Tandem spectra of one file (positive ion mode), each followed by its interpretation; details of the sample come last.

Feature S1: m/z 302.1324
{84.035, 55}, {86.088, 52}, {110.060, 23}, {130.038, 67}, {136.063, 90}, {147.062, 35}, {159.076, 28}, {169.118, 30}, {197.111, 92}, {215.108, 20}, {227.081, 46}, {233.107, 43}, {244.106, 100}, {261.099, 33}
No confident match or formula. Retention 2.3 min.

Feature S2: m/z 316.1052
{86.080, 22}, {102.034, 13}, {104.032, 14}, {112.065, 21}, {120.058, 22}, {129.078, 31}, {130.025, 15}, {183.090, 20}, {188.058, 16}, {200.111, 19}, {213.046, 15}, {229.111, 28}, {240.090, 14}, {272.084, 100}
Small ions: 104.032 C3H6NO3+, 102.034 C7H4N+. Retention 2.4 min.

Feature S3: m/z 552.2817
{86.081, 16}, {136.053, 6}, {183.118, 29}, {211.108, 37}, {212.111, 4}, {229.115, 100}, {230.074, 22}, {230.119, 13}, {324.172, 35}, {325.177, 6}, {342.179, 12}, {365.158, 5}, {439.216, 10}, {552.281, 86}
Likely formula C27H39N5O6 ([M+Na]+, ion C27H39N5NaO6+). Another ion of the same compound would help confirm this. Retention 2.8 min.

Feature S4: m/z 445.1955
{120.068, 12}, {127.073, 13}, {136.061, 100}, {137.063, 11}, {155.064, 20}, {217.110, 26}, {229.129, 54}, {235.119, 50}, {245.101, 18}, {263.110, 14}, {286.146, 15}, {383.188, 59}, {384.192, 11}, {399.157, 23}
No annotation. Retention 2.8 min.

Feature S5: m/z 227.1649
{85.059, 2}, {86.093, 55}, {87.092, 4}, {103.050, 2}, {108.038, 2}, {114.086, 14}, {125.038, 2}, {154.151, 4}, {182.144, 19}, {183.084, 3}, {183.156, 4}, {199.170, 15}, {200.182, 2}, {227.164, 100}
Precursor loses CO to 199.170, CH3NO to 182.144. Retention 2.8 min.

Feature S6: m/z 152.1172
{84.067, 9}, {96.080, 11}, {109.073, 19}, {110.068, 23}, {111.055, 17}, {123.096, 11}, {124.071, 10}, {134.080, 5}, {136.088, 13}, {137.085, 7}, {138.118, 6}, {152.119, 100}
No confident match or formula. Retention 9.8 min.

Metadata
Source given for the study: Escherichia coli
MS platform: maXis 4G
Material: culture supernatant
Extract: solid-phase extraction, methanol eluate
Medium: tryptic soy broth
Project: AMG Bloom Attack
Keywords: bacteria, cultures, bloom
Accession: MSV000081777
